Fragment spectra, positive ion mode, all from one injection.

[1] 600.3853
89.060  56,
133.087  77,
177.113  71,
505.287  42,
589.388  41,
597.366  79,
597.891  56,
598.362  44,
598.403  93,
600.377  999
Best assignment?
By mass alone: 89.060 C4H9O2+. Commonly read as 89.060 (polyethylene glycol unit), though other structures fit. Formula: undetermined. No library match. Elutes at 357 s.

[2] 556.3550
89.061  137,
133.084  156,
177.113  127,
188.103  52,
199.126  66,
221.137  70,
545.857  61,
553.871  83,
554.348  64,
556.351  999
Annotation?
Formula: undetermined. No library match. Elutes at 358 s.

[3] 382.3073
127.049  260,
144.077  999 <C5H10N3O2+>,
159.118  32,
282.281  51,
341.217  298,
359.226  267,
382.304  535 <precursor>
What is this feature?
Ion formula probably C21H40N3O3+. This scan alone may not settle the call. Estimated probability 0.81. Elutes at 357 s.

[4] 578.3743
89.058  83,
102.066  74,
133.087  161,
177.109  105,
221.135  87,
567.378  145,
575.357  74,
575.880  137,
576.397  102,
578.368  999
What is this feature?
Formula: undetermined. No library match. Elutes at 357 s.

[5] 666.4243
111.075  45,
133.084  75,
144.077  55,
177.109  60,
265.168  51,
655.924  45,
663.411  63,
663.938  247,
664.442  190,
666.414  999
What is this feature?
By mass alone: 144.077 C5H10N3O2+. Formula: undetermined. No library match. Elutes at 357 s.

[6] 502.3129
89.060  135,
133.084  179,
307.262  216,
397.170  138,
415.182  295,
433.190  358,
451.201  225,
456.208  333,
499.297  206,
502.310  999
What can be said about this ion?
By mass alone: 89.060 C4H9O2+. Commonly read as 89.060 (polyethylene glycol unit), though other structures fit. Formula: undetermined. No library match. Elutes at 354 s.

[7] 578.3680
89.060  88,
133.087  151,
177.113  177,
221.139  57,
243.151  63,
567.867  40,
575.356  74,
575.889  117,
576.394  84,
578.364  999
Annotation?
By mass alone: 89.060 C4H9O2+. Commonly read as 89.060 (polyethylene glycol unit), though other structures fit. Formula: undetermined. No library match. Elutes at 358 s.

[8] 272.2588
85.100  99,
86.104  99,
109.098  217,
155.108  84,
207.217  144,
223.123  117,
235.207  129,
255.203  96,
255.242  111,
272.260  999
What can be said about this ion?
Formula: undetermined. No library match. Elutes at 353 s.
